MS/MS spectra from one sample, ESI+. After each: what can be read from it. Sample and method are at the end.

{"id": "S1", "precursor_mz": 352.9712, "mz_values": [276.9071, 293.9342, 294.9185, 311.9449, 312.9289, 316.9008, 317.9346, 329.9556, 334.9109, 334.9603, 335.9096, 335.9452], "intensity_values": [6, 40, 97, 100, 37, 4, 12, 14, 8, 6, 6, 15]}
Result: Reads as inorganic or metal-containing ion. Estimated probability 0.80. RT = 6.6 min

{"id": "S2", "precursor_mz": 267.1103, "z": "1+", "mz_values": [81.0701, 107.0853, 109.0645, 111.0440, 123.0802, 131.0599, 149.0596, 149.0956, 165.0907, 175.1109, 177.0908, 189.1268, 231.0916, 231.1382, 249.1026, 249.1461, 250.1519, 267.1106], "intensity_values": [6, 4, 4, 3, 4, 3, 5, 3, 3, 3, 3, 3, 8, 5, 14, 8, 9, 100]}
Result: Ion C14H16N2NaO2+, likely [M+Na]+ of C14H16N2O2; structure open. This ion alone may not settle the call. Estimated probability 0.83. RT = 6.6 min.
Peak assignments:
267.1106 C14H16N2NaO2+ (precursor)
177.0908 C11H13O2+ (C3H3N2Na lost)
175.1109 C12H15O+ (C2HN2NaO lost)
165.0907 C10H13O2+
149.0956 C10H13O+
149.0596 C9H9O2+
131.0599 C8H7N2+
123.0802 C8H11O+
111.0440 C6H7O2+
109.0645 C7H9O+
107.0853 C8H11+
81.0701 C6H9+

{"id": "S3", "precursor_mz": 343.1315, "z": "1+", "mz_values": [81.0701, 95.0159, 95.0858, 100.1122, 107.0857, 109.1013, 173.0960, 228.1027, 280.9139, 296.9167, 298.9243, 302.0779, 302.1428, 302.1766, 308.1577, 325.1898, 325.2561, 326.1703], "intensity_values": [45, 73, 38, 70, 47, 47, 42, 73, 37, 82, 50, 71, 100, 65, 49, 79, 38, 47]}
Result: Low-mass fragments fit 109.1013 C8H13+, 107.0857 C8H11+, 100.1122 C6H14N+, 95.0858 C7H11+, 81.0701 C6H9+. RT = 6.7 min

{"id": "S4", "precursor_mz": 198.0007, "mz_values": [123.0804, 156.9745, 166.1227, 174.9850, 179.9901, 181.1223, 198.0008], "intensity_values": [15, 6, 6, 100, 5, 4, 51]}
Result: Reads as metal adduct ion. Estimated probability 0.51. RT = 6.7 min

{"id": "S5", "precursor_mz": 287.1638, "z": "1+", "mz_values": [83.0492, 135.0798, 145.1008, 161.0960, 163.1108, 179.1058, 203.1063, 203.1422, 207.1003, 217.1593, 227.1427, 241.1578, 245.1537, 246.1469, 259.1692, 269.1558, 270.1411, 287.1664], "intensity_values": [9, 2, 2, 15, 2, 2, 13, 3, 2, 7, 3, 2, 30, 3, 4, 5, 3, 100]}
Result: Precursor loses CO to 259.1692, C2H2O to 245.1537, C2H4O2 to 227.1427. Formula candidates: C18H23O3+, score 0.95. Under C18H23O3+: assigned ions: 259.1692 C17H23O2+, 245.1537 C16H21O2+, 241.1578 C17H21O+, 227.1427 C16H19O+, 217.1593 C15H21O+, 203.1422 C14H19O+, 203.1063 C13H15O2+, 179.1058 C11H15O2+, 163.1108 C11H15O+, 161.0960 C11H13O+, 145.1008 C11H13+, 135.0798 C9H11O+, 83.0492 C5H7O+. RT = 6.7 min

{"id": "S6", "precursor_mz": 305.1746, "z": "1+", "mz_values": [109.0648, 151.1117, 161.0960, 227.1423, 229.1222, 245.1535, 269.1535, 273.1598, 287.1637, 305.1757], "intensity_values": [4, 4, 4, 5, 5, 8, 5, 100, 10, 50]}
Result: Composition C18H25O4+; not identified further. Some main peaks are unassigned, so the spectrum may be mixed. RT = 6.8 min

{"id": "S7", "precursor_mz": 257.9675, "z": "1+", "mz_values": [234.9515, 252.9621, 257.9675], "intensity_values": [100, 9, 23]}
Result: Reads as inorganic or metal-containing ion. Estimated probability 0.65. RT = 6.8 min

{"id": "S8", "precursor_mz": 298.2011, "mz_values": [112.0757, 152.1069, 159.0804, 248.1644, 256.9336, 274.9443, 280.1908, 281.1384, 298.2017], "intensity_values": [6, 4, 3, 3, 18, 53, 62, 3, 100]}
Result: Ion C16H28NO4+, likely [M+H]+ of C16H27NO4; structure open. RT = 6.8 min

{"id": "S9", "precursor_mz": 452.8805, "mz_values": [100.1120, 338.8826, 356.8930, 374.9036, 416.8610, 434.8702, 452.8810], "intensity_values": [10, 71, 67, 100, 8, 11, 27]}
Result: Reads as inorganic or metal-containing ion. Estimated probability 0.80. RT = 6.9 min

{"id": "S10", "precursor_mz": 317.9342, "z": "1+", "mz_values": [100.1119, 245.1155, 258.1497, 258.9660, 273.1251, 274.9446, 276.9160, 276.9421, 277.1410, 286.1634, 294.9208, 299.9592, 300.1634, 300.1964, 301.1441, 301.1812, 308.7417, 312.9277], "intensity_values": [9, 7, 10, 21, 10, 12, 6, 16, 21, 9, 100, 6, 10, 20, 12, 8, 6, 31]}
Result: Reads as inorganic or metal-containing ion. Estimated probability 0.80. RT = 6.9 min

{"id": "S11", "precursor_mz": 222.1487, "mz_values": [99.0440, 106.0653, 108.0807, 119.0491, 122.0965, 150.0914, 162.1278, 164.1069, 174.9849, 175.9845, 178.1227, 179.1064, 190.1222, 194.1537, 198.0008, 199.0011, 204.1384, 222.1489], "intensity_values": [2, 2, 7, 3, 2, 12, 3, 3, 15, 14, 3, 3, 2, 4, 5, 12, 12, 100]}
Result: Ion formula probably C13H20NO2+. Estimated probability 0.51. RT = 7.0 min.
Peak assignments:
222.1489 C13H20NO2+ (precursor)
204.1384 C13H18NO+ (H2O lost)
194.1537 C12H20NO+ (CO lost)
190.1222 C12H16NO+ (CH4O lost)
179.1064 C11H15O2+ (C2H5N lost)
178.1227 C11H16NO+ (C2H4O lost)
164.1069 C10H14NO+ (C3H6O lost)
162.1278 C11H16N+ (C2H4O2 lost)
150.0914 C9H12NO+ (C4H8O lost)
122.0965 C8H12N+
119.0491 C8H7O+
108.0807 C7H10N+
106.0653 C7H8N+
99.0440 C5H7O2+

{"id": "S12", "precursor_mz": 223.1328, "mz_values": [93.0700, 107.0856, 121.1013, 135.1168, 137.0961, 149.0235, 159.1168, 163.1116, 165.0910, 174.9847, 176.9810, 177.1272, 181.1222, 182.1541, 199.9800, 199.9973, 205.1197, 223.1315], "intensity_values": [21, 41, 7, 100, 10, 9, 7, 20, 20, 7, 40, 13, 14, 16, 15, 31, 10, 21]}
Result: Ion C13H19O3+, likely [M+H]+ of C13H18O3; structure open. Estimated probability 0.77. RT = 7.0 min.
Peak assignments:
223.1315 C13H19O3+ (precursor)
181.1222 C11H17O2+ (C2H2O lost)
177.1272 C12H17O+ (CH2O2 lost)
165.0910 C10H13O2+ (C3H6O lost)
163.1116 C11H15O+ (C2H4O2 lost)
159.1168 C12H15+ (CH2O2 + H2O lost)
137.0961 C9H13O+ (C4H6O2 lost)
135.1168 C10H15+ (C3H4O3 lost)
121.1013 C9H13+
107.0856 C8H11+
93.0700 C7H9+

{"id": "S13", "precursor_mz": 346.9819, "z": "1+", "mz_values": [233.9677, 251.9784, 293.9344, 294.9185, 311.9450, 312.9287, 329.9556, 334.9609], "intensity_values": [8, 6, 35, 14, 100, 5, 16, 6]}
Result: Reads as inorganic or metal-containing ion. Estimated probability 0.80. RT = 7.0 min

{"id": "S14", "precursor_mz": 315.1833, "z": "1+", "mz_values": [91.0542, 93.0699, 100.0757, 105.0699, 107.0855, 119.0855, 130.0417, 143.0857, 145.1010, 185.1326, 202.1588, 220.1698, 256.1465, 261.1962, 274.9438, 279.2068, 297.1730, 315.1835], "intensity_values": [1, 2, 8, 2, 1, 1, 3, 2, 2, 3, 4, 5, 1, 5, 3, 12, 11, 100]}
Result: Precursor loses H2O to 297.1730, HCl to 279.2068. Low-mass fragments fit 145.1010 C11H13+, 143.0857 C11H11+, 119.0855 C9H11+, 107.0855 C8H11+, 105.0699 C8H9+, 100.0757 C5H10NO+, 93.0699 C7H9+, 91.0542 C7H7+. Formula candidates: C16H28ClN2O2+, score 0.17. RT = 7.0 min

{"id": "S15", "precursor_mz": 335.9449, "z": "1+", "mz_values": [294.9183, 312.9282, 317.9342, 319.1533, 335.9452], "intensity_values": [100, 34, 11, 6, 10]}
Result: Reads as inorganic or metal-containing ion. Estimated probability 0.80. RT = 7.0 min

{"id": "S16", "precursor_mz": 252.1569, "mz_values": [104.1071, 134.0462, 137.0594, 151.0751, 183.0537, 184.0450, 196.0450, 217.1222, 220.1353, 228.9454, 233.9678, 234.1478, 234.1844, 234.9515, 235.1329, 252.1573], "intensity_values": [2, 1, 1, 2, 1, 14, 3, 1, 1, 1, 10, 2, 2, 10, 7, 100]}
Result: Composition C12H23NNaO3+; not identified further. This ion alone may not settle the call. RT = 7.1 min

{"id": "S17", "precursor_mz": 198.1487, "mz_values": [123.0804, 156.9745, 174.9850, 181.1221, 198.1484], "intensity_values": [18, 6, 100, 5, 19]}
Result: Composition C11H20NO2+; not identified further. This scan alone may not settle the call. Some main peaks are unassigned, so the spectrum may be mixed. RT = 7.1 min

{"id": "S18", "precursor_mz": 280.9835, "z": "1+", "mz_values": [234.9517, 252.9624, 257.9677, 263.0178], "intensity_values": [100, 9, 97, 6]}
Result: Reads as inorganic or metal-containing ion. Estimated probability 0.80. RT = 7.1 min

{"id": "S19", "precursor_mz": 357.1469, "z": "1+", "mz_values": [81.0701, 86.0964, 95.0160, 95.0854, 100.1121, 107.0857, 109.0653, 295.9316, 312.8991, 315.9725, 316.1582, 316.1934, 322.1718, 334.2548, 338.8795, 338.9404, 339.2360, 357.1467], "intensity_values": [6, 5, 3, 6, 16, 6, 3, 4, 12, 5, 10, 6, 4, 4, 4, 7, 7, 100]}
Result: Low-mass fragments fit 109.0653 C7H9O+, 107.0857 C8H11+, 100.1121 C6H14N+, 95.0854 C7H11+, 86.0964 C5H12N+, 81.0701 C6H9+. Commonly read as 86.0964 (leucine or isoleucine immonium), though other structures fit. RT = 7.1 min

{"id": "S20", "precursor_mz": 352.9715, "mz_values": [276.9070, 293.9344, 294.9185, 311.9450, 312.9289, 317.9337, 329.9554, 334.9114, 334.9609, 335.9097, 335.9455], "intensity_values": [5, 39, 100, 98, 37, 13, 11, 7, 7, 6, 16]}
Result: Reads as inorganic or metal-containing ion. Estimated probability 0.80. RT = 7.2 min

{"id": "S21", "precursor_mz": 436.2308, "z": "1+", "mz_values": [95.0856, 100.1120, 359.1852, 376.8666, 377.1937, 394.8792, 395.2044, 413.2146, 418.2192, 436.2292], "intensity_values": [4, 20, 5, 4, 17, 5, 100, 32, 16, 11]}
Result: Precursor loses H2O to 418.2192. Low-mass fragments fit 100.1120 C6H14N+. RT = 7.2 min

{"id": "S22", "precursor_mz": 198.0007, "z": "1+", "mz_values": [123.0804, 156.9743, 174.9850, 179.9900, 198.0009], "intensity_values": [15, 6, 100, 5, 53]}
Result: Reads as metal adduct ion. Estimated probability 0.51. RT = 7.2 min

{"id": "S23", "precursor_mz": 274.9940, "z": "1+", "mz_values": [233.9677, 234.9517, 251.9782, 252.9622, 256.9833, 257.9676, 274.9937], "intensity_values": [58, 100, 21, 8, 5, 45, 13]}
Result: Reads as inorganic or metal-containing ion. Estimated probability 0.80. RT = 7.2 min

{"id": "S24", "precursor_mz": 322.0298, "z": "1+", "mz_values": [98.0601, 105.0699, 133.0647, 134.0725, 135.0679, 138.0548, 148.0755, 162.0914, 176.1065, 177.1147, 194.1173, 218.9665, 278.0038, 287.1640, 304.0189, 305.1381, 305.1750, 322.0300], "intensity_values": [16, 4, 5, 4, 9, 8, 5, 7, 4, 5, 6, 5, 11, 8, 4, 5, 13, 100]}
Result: Precursor loses H2O to 304.0189. Low-mass fragments fit 105.0699 C8H9+, 98.0601 C5H8NO+. RT = 7.2 min

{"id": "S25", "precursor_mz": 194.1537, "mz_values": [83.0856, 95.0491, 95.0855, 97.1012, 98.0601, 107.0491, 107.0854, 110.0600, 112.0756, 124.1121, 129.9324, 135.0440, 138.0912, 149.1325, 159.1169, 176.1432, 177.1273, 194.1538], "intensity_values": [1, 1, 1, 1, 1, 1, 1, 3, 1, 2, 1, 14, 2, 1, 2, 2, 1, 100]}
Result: Ion C12H20NO+, likely [M+H]+ of C12H19NO; structure open. RT = 7.2 min

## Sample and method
Source given for the study: environmental samples
Mass spectrometer: Q Exactive
Sample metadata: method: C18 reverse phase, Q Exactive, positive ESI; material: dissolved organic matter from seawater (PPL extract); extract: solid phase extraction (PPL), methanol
Project: Lab ETNP 2017 and 2018
Tags: DOM, marine metabolomes
Repository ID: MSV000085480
